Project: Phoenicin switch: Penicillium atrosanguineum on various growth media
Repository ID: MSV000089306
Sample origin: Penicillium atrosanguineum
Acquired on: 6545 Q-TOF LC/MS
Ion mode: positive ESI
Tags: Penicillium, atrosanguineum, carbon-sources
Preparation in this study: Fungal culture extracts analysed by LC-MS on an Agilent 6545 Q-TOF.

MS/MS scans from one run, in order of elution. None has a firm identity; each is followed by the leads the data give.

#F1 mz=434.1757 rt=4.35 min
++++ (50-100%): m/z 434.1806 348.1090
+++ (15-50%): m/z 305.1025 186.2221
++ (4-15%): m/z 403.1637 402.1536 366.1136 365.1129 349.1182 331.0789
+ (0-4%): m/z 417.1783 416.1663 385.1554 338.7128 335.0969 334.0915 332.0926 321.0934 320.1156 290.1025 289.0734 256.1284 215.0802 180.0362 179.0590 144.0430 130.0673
Formula candidates: C18H32N3O5S2+ (85% of fragment height).

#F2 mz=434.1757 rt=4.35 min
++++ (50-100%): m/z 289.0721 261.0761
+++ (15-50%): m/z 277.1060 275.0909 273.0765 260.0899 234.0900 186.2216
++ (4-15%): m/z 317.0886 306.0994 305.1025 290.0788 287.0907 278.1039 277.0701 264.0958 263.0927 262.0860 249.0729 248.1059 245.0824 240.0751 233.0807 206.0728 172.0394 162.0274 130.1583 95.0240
Formula candidates: C17H28N3O10+ (89% of fragment height). Low-mass fragments fit 130.1583 C8H20N+, 95.0240 C4H3N2O+.

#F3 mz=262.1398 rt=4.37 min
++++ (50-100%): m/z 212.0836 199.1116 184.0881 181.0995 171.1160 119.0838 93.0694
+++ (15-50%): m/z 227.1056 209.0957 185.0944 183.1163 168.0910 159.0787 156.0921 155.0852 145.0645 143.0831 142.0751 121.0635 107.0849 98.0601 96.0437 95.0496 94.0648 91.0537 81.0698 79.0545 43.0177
Low-mass fragments fit 107.0849 C8H11+, 95.0496 C6H7O+, 94.0648 C6H8N+, 93.0694 C7H9+, 91.0537 C7H7+, 81.0698 C6H9+, 79.0545 C6H7+, 43.0177 C2H3O+.

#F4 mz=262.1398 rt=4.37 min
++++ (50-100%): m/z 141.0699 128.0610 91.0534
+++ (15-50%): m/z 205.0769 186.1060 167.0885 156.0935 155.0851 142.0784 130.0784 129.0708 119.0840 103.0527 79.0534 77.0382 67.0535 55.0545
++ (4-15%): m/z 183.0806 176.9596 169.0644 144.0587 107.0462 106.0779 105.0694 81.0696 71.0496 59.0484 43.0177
Low-mass fragments fit 105.0694 C8H9+, 91.0534 C7H7+, 81.0696 C6H9+, 79.0534 C6H7+, 77.0382 C6H5+, 71.0496 C4H7O+, 67.0535 C5H7+, 59.0484 C3H7O+, 55.0545 C4H7+, 43.0177 C2H3O+.

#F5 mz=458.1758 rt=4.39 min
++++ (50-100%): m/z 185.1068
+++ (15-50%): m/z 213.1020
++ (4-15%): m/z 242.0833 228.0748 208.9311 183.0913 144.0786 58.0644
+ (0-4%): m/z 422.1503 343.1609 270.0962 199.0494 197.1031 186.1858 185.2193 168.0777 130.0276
Formula candidates: C19H28N3O10+ (80% of fragment height); C20H32N3O5S2+ (88% of fragment height); C23H28N3O5S+ (84% of fragment height). Top candidate: [M+H]+ of C19H27N3O10. Assuming C19H28N3O10+: peaks explained: 228.0748 C12H10N3O2+, 213.1020 C13H13N2O+, 185.1068 C12H13N2+, 183.0913 C12H11N2+, 58.0644 C3H8N+.

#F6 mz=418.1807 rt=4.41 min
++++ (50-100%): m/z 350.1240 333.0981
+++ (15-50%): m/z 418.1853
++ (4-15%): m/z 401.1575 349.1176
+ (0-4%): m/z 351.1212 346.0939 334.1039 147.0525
Formula candidates: C18H32N3O4S2+ (89% of fragment height); C20H29NNaO7+ (78% of fragment height).

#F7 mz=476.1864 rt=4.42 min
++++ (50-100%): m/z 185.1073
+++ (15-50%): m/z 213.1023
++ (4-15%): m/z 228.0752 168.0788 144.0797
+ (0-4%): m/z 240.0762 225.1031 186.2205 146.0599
Formula candidates: C19H30N3O11+ (94% of fragment height).

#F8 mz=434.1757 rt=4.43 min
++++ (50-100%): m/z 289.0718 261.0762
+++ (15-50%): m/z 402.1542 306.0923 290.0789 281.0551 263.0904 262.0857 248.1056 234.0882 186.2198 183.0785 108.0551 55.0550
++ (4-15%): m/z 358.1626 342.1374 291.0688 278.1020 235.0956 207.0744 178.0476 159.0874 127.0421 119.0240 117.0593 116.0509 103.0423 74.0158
Low-mass fragments fit 108.0551 C5H6N3+, 55.0550 C4H7+.

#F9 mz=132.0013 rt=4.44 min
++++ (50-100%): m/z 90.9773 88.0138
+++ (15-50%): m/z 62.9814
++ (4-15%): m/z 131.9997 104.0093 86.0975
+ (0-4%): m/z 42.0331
Reads as inorganic or metal-containing ion. A better scan would help confirm this.

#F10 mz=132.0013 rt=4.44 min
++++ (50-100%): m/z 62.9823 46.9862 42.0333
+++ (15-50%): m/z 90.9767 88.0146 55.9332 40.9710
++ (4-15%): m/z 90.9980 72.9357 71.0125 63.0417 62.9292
Reads as inorganic or metal-containing ion.

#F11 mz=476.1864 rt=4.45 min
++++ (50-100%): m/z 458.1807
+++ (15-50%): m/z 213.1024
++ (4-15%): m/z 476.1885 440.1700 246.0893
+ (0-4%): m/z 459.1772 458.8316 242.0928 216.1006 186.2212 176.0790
Formula candidates: C17H35NO12P+ (71% of fragment height).

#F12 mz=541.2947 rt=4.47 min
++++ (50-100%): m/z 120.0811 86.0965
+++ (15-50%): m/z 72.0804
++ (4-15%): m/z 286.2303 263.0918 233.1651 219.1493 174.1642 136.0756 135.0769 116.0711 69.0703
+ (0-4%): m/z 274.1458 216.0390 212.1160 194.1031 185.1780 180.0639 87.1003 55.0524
Low-mass fragments fit 120.0811 C8H10N+, 116.0711 C5H10NO2+, 86.0965 C5H12N+, 72.0804 C4H10N+, 69.0703 C5H9+.

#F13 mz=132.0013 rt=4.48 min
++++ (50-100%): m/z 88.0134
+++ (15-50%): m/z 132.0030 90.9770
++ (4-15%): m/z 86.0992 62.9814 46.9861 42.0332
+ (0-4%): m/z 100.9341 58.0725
Reads as inorganic or metal-containing ion. A better scan would help confirm this.

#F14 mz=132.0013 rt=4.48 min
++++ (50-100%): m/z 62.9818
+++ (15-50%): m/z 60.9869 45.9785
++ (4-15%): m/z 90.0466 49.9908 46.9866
Reads as inorganic or metal-containing ion.

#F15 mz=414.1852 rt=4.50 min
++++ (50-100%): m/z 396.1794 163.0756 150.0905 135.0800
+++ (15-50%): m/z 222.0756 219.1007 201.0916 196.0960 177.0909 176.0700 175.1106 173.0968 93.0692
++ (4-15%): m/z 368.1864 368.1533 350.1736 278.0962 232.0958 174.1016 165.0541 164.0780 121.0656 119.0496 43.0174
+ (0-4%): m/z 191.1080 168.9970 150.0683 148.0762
Formula candidates: C18H28N3O8+ (91% of fragment height); C16H33NO9P+ (95% of fragment height). Low-mass fragments fit 121.0656 C8H9O+, 93.0692 C7H9+, 43.0174 C2H3O+.

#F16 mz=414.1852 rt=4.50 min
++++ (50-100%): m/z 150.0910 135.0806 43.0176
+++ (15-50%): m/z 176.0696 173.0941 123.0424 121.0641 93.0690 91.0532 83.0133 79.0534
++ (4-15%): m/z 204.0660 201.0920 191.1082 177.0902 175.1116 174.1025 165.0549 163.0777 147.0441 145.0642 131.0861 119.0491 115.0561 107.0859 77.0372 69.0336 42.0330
Formula candidates: C18H28N3O8+ (96% of fragment height). Low-mass fragments fit 135.0806 C9H11O+, 131.0861 C10H11+, 107.0859 C8H11+, 93.0690 C7H9+, 83.0133 C4H3O2+, 79.0534 C6H7+, 43.0176 C2H3O+, 42.0330 C2H4N+.

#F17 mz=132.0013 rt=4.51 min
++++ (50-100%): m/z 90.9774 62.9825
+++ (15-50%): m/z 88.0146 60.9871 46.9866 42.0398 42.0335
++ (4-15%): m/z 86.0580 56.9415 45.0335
Reads as inorganic or metal-containing ion.

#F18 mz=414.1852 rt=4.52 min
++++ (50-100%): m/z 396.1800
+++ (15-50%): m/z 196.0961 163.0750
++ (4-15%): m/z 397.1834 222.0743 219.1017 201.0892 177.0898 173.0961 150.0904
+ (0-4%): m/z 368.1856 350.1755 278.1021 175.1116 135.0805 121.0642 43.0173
Formula candidates: C16H33NO9P+ (91% of fragment height).

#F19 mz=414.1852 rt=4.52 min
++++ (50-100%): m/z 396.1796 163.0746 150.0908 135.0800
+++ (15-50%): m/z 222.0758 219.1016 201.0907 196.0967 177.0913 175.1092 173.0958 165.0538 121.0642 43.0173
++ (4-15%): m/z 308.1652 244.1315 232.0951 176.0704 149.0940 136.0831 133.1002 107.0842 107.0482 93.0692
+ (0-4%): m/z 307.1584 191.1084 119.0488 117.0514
Formula candidates: C18H28N3O8+ (90% of fragment height); C16H33NO9P+ (90% of fragment height). Low-mass fragments fit 93.0692 C7H9+, 43.0173 C2H3O+.
